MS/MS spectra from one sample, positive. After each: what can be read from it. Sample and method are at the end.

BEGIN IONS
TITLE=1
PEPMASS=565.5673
281.2959 224 C18H37N2+
282.2795 950 C18H36NO+
283.2814 123
299.3059 268 C18H39N2O+
309.3270 194 C20H41N2+
310.3121 999 C20H40NO+
311.3141 224
327.3377 218 C20H43N2O+
562.4036 69
565.5653 69 C36H73N2O2+ precursor
END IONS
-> [M+H]+ of C36H72N2O2; probably N-[2-(hexadecanoylamino)ethyl]octadecanamide, CCCCCCCCCCCCCCCCCC(=O)NCCNC(=O)CCCCCCCCCCCCCCC or a near isomer. Class: Fatty Acyls. RT 626 s.
Ranked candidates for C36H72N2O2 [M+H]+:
N-[2-(hexadecanoylamino)ethyl]octadecanamide, CCCCCCCCCCCCCCCCCC(=O)NCCNC(=O)CCCCCCCCCCCCCCC (0.73)
not listed (0.27)

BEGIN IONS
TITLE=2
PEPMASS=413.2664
145.1012 49 C11H13+
147.1177 44 C11H15+
159.1165 51 C12H15+
213.1648 49 C16H21+
337.2520 115 C22H34NaO+ (loss of C2H4O3)
355.2639 154 C24H35O2+ (loss of H3NaO2)
356.2654 68
357.2774 94 C22H38NaO2+ (loss of C2O2)
411.2197 102
413.2666 999 C24H38NaO4+ precursor
END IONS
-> C24H38NaO4+; most likely C24H38O4 as [M+Na]+. No structure assigned. Class: Steroids and steroid derivatives. RT 364 s.
Ranked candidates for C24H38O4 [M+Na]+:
Apocholic acid, CC(CCC(=O)O)C1CCC2=C3CCC4CC(O)CCC4(C)C3CC(O)C21C (0.30)
3a,7k-chenodeoxy-cholic-acid, CC(CCC(=O)O)C1CCC2C3C(=O)CC4CC(O)CCC4(C)C3CCC12C (0.17)
7alpha,12alpha-Dihydroxy-5beta-chol-3-en-24-oic Acid, CC(CCC(=O)O)C1CCC2C3C(O)CC4C=CCCC4(C)C3CC(O)C12C (0.03)
not listed (0.50)

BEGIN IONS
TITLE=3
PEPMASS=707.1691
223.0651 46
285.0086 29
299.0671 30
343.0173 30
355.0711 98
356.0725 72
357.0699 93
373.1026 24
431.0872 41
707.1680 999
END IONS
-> Reads as siloxane background ion. A better scan would help confirm this. RT 570 s.

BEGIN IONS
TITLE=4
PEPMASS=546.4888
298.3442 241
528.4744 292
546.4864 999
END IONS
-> Best ion formula, uncertain: C35H64NO3+. A better scan would help confirm this. RT 523 s.

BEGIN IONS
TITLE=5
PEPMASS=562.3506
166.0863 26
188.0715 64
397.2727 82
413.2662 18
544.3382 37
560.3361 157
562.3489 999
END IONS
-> The ion is C33H49NNaO5+. RT 380 s.

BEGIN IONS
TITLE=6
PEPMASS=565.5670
281.2955 182 C18H37N2+
282.2797 999 C18H36NO+
283.2831 205
299.3054 225 C18H39N2O+
309.3268 177 C20H41N2+
310.3112 991 C20H40NO+
311.3141 211
327.3375 228 C20H43N2O+
328.3405 51
565.5673 71 C36H73N2O2+ precursor
END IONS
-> [M+H]+ of C36H72N2O2; probably N-[2-(hexadecanoylamino)ethyl]octadecanamide, CCCCCCCCCCCCCCCCCC(=O)NCCNC(=O)CCCCCCCCCCCCCCC or a near isomer. Class: Fatty Acyls. RT 594 s.
Ranked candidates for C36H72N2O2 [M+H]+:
N-[2-(hexadecanoylamino)ethyl]octadecanamide, CCCCCCCCCCCCCCCCCC(=O)NCCNC(=O)CCCCCCCCCCCCCCC (0.73)
not listed (0.27)

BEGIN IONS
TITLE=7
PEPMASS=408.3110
147.1179 165 C11H15+
159.1174 160 C12H15+
213.1649 165 C16H21+
319.2415 150
337.2526 687 C24H33O+ (loss of H9NO3)
338.2559 184
355.2639 999 C24H35O2+ (loss of 2 H2O + NH3)
356.2666 283
357.2729 155
373.2737 230 C24H37O3+ (loss of H2O + NH3)
END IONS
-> [M+NH4]+ of C24H38O4; a weak lead is 7alpha-hydroxy-3-oxo-5beta-cholan-24-oate, CC(CCC(=O)O)C1CCC2C3C(O)CC4CC(=O)CCC4(C)C3CCC12C or something close to it. Class: Steroids and steroid derivatives. RT 364 s.
Ranked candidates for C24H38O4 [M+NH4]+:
7alpha-hydroxy-3-oxo-5beta-cholan-24-oate, CC(CCC(=O)O)C1CCC2C3C(O)CC4CC(=O)CCC4(C)C3CCC12C (0.41)
12alpha-hydroxy-3-oxo-5beta-cholan-24-oate, CC(CCC(=O)O)C1CCC2C3CCC4CC(=O)CCC4(C)C3CC(O)C12C (0.24)
3beta-Hydroxy-11-oxo-5beta-cholan-24-oic Acid, CC(CCC(=O)O)C1CCC2C3CCC4CC(O)CCC4(C)C3C(=O)CC12C (0.06)
CC(CCC(=O)O)C1CCC2C3CC(=O)C4CC(O)CCC4(C)C3CCC12C (0.05)
not listed (0.24)

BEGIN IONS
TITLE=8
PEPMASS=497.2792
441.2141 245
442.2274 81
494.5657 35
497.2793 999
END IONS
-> The ion is C28H43NaO4P+. This ion alone may not settle the call. RT 498 s.

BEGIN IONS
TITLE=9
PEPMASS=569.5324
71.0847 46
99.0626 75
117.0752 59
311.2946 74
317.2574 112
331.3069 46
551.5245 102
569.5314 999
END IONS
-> Reads as inorganic or metal-containing ion. A better scan would help confirm this. RT 503 s.

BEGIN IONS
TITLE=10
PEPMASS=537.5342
256.2624 47
281.2943 122
282.2799 999 C18H36NO+
283.2814 138
299.3058 200 C18H39N2O+
309.1067 59
336.8023 47
379.7954 45
381.7961 47
426.8019 53
END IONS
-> [M+H]+ of C34H68N2O2; a weak lead is N-[2-(hexadecanoylamino)ethyl]hexadecanamide, CCCCCCCCCCCCCCCC(=O)NCCNC(=O)CCCCCCCCCCCCCCC or something close to it. Class: Fatty Acyls. RT 595 s.
Ranked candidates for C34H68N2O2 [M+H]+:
N-[2-(hexadecanoylamino)ethyl]hexadecanamide, CCCCCCCCCCCCCCCC(=O)NCCNC(=O)CCCCCCCCCCCCCCC (0.64)
not listed (0.36)

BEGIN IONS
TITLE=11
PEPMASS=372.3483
95.0855 59 C7H11+
283.2641 999 C18H35O2+ (loss of C4H11NO)
284.2697 191
310.3136 75
324.3258 68 C21H42NO+ (loss of CH4O2)
325.3306 52
372.3458 118 C22H46NO3+ precursor
END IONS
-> [M]+ of C22H46NO3; probably 2-hexadecanoyloxyethyl-(2-hydroxyethyl)-dimethylazanium, CCCCCCCCCCCCCCCC(=O)OCC[N+](C)(C)CCO or a near isomer. RT 412 s.
Ranked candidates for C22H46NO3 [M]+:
2-hexadecanoyloxyethyl-(2-hydroxyethyl)-dimethylazanium, CCCCCCCCCCCCCCCC(=O)OCC[N+](C)(C)CCO (0.72)
not listed (0.28)

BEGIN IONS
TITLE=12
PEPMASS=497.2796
441.2174 308 C24H35NaO4P+ (loss of C4H8)
442.2237 68
497.2780 999 C28H43NaO4P+ precursor
END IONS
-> Tentatively bis(2,4-ditert-butylphenyl) hydrogen phosphate, CC(C)(C)c1ccc(OP(=O)(O)Oc2ccc(C(C)(C)C)cc2C(C)(C)C)c(C(C)(C)C)c1 (C28H43O4P, [M+Na]+). Class: Organic phosphoric acids and derivatives. This ion alone may not settle the call. RT 497 s.

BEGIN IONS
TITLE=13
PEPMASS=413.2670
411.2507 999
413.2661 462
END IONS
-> The ion is C24H38NaO4+. A better scan would help confirm this. RT 344 s.

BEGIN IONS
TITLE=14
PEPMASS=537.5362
281.2963 235 C18H37N2+
282.2796 999 C18H36NO+
283.2813 196
299.3068 187 C18H39N2O+
300.3079 118
318.7903 79
363.7914 122
381.8017 91
408.7949 108
426.7951 84
END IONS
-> [M+H]+ of C34H68N2O2; a weak lead is N-[2-(hexadecanoylamino)ethyl]hexadecanamide, CCCCCCCCCCCCCCCC(=O)NCCNC(=O)CCCCCCCCCCCCCCC or something close to it. Class: Fatty Acyls. RT 629 s.
Ranked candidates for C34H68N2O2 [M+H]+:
N-[2-(hexadecanoylamino)ethyl]hexadecanamide, CCCCCCCCCCCCCCCC(=O)NCCNC(=O)CCCCCCCCCCCCCCC (0.63)
not listed (0.37)

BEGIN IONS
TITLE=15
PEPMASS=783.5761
319.2426 44 C24H31+
337.2532 350 C24H33O+
338.2563 88
339.2674 65
355.2635 999 C24H35O2+
356.2667 279
357.2788 732 C24H37O2+
358.2829 182
373.2738 513 C24H37O3+
374.2778 136
END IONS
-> [M+H]+ of C48H78O8; a weak lead is CC(CCC(=O)O)C1CCC2C3C(O)CC4CC(OC(=O)CCC(C)C5CCC6C7C(O)CC8CC(O)CCC8(C)C7CC(O)C56C)CCC4(C)C3CCC12C or something close to it. RT 363 s.
Ranked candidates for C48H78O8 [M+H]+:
CC(CCC(=O)O)C1CCC2C3C(O)CC4CC(OC(=O)CCC(C)C5CCC6C7C(O)CC8CC(O)CCC8(C)C7CC(O)C56C)CCC4(C)C3CCC12C (0.38)
CC(CCC(=O)OC1CCC2(C)C(C1)CC(O)C1C2CC(O)C2(C)C(C(C)CCC(=O)O)CCC12)C1CCC2C3CCC4CC(O)CCC4(C)C3CC(O)C12C (0.10)
CC(CCC(=O)OC1CCC2(C)C(C1)CC(O)C1C2CC(O)C2(C)C(C(C)CCC(=O)O)CCC12)C1CCC2C3C(O)CC4CC(O)CCC4(C)C3CCC12C (0.07)
not listed (0.45)

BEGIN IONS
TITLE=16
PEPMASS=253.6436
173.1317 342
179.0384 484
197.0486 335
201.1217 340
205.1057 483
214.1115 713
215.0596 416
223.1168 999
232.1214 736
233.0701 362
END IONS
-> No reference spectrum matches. Formula: undetermined. RT 345 s.

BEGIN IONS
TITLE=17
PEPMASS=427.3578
95.0870 91
137.0972 72 C9H13O+
149.0972 191 C10H13O+
163.1099 67
165.0910 999 C10H13O2+
166.0941 119
177.0914 89 C11H13O2+
184.8915 78
191.1061 95 C12H15O2+
205.1201 131
END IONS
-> C29H47O2+; most likely C29H46O2 as [M+H]+. No structure assigned. Class: Prenol lipids. A better scan would help confirm this. RT 496 s.
Ranked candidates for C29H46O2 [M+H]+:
CC(C)=CCCC(C)=CCCC(C)CCCC1(C)CCc2c(C)c(O)c(C)c(C)c2O1 (0.30)
CC(C)=CCCC(C)=CCCC(C)=CCCC(C)CCc1c(C)c(O)c(C)c(C)c1O (0.05)
not listed (0.65)

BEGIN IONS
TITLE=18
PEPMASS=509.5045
226.2165 167 C14H28NO+
253.2650 132 C16H33N2+
254.2472 927
255.2499 209
271.2741 125 C16H35N2O+
281.2959 173 C18H37N2+
282.2796 999 C18H36NO+
283.2833 195
299.3057 181 C18H39N2O+
310.3100 185 C20H40NO+
END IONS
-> [M+H]+ of C32H64N2O2; a weak lead is N-[2-(tetradecanoylamino)ethyl]hexadecanamide, CCCCCCCCCCCCCCCC(=O)NCCNC(=O)CCCCCCCCCCCCC or something close to it. Class: Fatty Acyls. RT 639 s.
Ranked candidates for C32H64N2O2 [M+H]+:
N-[2-(tetradecanoylamino)ethyl]hexadecanamide, CCCCCCCCCCCCCCCC(=O)NCCNC(=O)CCCCCCCCCCCCC (0.50)
not listed (0.50)

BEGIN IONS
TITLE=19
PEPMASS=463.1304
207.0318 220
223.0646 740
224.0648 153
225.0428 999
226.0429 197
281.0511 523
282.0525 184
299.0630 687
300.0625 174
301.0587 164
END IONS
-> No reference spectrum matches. Formula: undetermined. RT 466 s.

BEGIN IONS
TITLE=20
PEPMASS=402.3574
115.9623 43
171.1137 41
283.2635 999 C18H35O2+
284.2655 214
311.2939 107
367.3068 59
402.3538 60 C23H48NO4+ precursor
END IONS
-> Best ion formula, uncertain: C23H48NO4+. RT 404 s.

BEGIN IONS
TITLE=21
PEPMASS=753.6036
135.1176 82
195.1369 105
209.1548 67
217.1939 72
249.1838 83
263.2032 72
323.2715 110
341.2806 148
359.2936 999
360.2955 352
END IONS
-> The ion is C48H81O6+. A better scan would help confirm this. RT 417 s.

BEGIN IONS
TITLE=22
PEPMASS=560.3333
188.0689 77 C9H11NNaO2+
357.2788 307 C24H37O2+
358.2786 62
413.2658 172 C24H38NaO4+
431.2439 185 C26H34NNaO3+•
450.2575 62
467.2685 112 C28H37NO5+•
560.3333 999 C33H47NNaO5+ precursor
END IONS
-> C33H47NNaO5+; most likely C33H47NO5 as [M+Na]+. No structure assigned. Class: Steroids and steroid derivatives. This ion alone may not settle the call. RT 359 s.

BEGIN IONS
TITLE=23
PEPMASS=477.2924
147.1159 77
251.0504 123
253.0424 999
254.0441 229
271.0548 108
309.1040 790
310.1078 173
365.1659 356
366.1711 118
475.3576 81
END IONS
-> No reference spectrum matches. Candidate ion formulas, none certain: C31H42O2P+ (score 0.23, explains 44%). RT 583 s.

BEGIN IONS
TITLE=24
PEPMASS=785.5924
309.2584 396 C23H33+
337.2527 172 C24H33O+
355.2637 723 C24H35O2+
356.2672 237
357.2795 993 C24H37O2+
358.2830 254
373.2740 999 C24H37O3+
374.2776 352
391.2846 508 C24H39O4+
392.2886 190
END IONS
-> Best ion formula, uncertain: C48H81O8+. RT 339 s.

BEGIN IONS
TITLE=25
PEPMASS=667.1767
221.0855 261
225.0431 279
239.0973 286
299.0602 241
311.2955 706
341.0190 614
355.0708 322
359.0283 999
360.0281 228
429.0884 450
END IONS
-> Reads as siloxane background ion. RT 570 s.

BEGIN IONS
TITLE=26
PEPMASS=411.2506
107.0854 38 C8H11+
119.0864 141 C9H11+
135.0809 19 C9H11O+
143.0872 18
171.1174 16 C13H15+
197.1367 28
355.2654 34
395.2978 60
396.3058 22
411.2503 999 C24H36NaO4+ precursor
END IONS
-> Tentatively 3,12-Diketocholanic acid, CC(CCC(=O)O)C1CCC2C3CCC4CC(=O)CCC4(C)C3CC(=O)C12C (C24H36O4, [M+Na]+). Class: Steroids and steroid derivatives. A better scan would help confirm this. RT 347 s.
Ranked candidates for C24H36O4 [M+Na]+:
3,12-Diketocholanic acid, CC(CCC(=O)O)C1CCC2C3CCC4CC(=O)CCC4(C)C3CC(=O)C12C (0.56)
CC(C=CC(=O)O)C1CCC2C3C(=O)CC4CC(O)CCC4(C)C3CCC12C (0.06)
not listed (0.38)

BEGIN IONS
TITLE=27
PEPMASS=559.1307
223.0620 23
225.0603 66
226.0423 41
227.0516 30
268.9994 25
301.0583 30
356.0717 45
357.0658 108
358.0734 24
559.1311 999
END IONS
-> Reads as siloxane background ion. A better scan would help confirm this. RT 505 s.

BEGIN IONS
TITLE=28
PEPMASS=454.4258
138.1281 630 C9H16N+
139.1319 85
166.1228 775 C10H16NO+
167.1254 92
184.1337 422 C10H18NO2+
268.3012 186 C18H38N+
270.3159 999 C18H40N+
271.3197 229
408.4187 304
436.4154 220 C28H54NO2+ (loss of H2O)
END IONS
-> [M+H]+ of C28H55NO3; a weak lead is 10-(octadecylamino)-10-oxodecanoic acid, CCCCCCCCCCCCCCCCCCNC(=O)CCCCCCCCC(=O)O or something close to it. Class: Fatty Acyls. RT 551 s.
Ranked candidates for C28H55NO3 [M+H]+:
10-(octadecylamino)-10-oxodecanoic acid, CCCCCCCCCCCCCCCCCCNC(=O)CCCCCCCCC(=O)O (0.69)
not listed (0.31)

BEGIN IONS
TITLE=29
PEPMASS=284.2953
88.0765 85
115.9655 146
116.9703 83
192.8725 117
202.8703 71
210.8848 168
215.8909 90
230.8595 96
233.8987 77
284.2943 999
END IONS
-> Reads as inorganic or metal-containing ion. RT 514 s.

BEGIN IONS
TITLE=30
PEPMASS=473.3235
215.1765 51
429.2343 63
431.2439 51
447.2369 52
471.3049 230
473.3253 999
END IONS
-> Best ion formula, uncertain: C27H46NaO5+. A better scan would help confirm this. RT 366 s.

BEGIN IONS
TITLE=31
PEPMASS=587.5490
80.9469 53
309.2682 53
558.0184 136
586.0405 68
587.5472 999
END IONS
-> Reads as inorganic or metal-containing ion. A better scan would help confirm this. RT 631 s.

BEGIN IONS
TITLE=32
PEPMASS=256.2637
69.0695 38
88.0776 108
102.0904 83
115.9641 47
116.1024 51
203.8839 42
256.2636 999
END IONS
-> The ion is C16H34NO+. A better scan would help confirm this. RT 469 s.

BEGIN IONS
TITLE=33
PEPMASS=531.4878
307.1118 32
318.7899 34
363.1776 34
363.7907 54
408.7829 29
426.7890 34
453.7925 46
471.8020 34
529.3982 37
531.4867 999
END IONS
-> The ion is C32H64N2NaO2+. This ion alone may not settle the call. RT 640 s.

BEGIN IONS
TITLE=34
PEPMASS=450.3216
158.0810 233 C7H12NO3+ from *C(C)CCC(=O)NCC(=O)O
161.1325 284 C12H17+
201.1643 302 C15H21+
215.1800 350 C16H23+
229.1566 245
321.2585 464 C24H33+
339.2674 652
340.2681 270
414.3004 999 C26H40NO3+ (loss of 2 H2O)
415.3024 322
END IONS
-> [M+H]+ of C26H43NO5, probably Glycoursodeoxycholic acid, CC(CCC(=O)NCC(=O)O)C1CCC2C3C(O)CC4CC(O)CCC4(C)C3CCC12C. Class: Steroids and steroid derivatives. RT 325 s.
Ranked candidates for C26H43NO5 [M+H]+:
Glycoursodeoxycholic acid, CC(CCC(=O)NCC(=O)O)C1CCC2C3C(O)CC4CC(O)CCC4(C)C3CCC12C (0.81)
glycodeoxycholic acid, CC(CCC(=O)NCC(=O)O)C1CCC2C3CCC4CC(O)CCC4(C)C3CC(O)C12C (0.03)
not listed (0.16)

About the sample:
Sample origin: Acinonyx jubatus
Acquired on: maXis
Sample metadata: treatment: pre-transition diet; health: healthy; material: feces
Title: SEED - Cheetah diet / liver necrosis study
